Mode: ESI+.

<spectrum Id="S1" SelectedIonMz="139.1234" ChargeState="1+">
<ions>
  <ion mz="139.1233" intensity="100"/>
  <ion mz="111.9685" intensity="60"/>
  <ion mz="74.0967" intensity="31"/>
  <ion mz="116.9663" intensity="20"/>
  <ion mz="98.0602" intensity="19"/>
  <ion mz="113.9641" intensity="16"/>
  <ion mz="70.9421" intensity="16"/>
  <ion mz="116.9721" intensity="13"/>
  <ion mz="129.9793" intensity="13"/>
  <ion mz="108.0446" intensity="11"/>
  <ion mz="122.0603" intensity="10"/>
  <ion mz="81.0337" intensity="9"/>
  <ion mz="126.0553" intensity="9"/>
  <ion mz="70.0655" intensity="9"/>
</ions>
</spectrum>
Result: Tentative composition C8H15N2+. This spectrum alone may not be enough to confirm it. Some main peaks are unassigned, so the spectrum may be mixed. Eluted at 2.0 min.

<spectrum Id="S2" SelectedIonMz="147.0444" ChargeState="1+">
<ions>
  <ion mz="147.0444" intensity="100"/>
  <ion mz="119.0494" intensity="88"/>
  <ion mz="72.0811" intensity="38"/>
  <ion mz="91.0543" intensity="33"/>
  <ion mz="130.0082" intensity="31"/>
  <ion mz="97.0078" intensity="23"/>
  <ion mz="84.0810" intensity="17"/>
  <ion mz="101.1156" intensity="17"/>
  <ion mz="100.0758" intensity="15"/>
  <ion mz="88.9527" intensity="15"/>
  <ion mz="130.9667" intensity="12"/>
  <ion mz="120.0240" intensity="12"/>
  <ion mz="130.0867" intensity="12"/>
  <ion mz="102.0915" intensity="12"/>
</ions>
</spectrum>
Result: Precursor loses CO to 119.0494. Low-mass fragments fit 100.0758 C5H10NO+, 91.0543 C7H7+, 84.0810 C5H10N+, 72.0811 C4H10N+. No confident formula. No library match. Eluted at 2.2 min.

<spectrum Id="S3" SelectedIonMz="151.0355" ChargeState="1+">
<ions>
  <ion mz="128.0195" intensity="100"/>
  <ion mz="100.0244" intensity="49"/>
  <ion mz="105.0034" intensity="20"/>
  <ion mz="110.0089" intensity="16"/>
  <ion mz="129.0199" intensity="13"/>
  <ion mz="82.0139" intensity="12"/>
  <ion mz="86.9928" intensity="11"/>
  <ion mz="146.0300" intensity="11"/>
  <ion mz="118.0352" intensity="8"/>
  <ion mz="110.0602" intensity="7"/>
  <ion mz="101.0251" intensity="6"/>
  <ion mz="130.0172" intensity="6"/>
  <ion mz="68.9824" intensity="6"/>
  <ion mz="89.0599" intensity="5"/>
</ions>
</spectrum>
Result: Likely magnesium adduct ion: MgC5H7N2O2+. Eluted at 2.2 min.

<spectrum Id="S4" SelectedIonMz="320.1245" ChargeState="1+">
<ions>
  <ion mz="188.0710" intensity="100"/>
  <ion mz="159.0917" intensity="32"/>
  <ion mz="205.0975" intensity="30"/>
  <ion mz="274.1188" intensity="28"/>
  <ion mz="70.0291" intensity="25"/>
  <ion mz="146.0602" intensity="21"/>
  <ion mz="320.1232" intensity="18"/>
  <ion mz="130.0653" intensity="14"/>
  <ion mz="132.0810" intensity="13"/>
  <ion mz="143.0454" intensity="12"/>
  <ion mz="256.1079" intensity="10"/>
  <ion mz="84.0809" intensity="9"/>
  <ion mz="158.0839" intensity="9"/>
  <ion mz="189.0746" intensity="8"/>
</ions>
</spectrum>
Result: Precursor loses CH2O2 to 274.1188. [M+H]+ of C15H17N3O5; a weak lead is NC(CC(=O)NC(Cc1c[nH]c2ccccc12)C(=O)O)C(=O)O or something close to it. Eluted at 2.1 min.
Possible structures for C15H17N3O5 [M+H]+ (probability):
  NC(CC(=O)NC(Cc1c[nH]c2ccccc12)C(=O)O)C(=O)O: 0.40
  aspartyltryptophan, NC(CC(=O)O)C(=O)NC(Cc1c[nH]c2ccccc12)C(=O)O: 0.21
  something else: 0.39

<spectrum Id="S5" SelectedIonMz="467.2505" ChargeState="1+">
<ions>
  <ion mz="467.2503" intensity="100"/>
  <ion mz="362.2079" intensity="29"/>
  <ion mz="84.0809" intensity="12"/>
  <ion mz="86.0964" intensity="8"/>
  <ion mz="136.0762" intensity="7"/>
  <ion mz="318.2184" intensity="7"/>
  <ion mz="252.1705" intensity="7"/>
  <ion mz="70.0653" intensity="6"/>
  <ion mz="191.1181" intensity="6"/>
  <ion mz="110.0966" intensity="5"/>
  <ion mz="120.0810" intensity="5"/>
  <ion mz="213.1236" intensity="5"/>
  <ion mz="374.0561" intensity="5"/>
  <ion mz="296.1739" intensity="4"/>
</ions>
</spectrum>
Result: Tentative composition C22H35N4O7+. This scan alone may not settle the call. Eluted at 2.2 min.

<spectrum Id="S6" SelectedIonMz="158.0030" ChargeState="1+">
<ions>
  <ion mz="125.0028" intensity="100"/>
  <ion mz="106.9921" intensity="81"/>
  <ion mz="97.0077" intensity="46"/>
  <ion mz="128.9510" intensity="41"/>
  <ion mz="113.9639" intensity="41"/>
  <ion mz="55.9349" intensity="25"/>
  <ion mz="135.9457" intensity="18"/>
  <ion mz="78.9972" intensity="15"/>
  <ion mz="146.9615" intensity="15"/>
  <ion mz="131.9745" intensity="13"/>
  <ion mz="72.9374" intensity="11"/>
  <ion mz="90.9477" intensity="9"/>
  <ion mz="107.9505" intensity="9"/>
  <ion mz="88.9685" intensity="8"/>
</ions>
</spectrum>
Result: Likely iron adduct ion: FeC5H10O2+. This scan alone may not settle the call. Eluted at 2.2 min.

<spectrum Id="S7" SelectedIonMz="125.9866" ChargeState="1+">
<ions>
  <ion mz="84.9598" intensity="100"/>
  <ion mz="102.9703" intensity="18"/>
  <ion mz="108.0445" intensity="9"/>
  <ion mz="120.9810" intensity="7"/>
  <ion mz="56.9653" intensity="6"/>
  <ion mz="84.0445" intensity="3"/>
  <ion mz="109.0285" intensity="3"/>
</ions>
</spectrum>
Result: Likely calcium adduct ion: CaC3H4NO2+. Eluted at 2.1 min.

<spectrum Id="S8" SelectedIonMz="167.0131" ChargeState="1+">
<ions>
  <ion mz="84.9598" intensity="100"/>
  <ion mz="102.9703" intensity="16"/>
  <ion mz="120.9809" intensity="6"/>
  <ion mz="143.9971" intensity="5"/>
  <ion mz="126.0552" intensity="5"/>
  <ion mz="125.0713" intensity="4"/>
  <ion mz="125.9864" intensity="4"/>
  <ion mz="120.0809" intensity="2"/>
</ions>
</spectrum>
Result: Reads as inorganic or metal-containing ion. Eluted at 2.1 min.

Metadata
Species: Mus musculus
Instrument: Q Exactive
Material: feces
Treatment: mono-colonized with Lactobacillus rhamnosus
Data set: Mono-Colonized GF Reporter Mice
MassIVE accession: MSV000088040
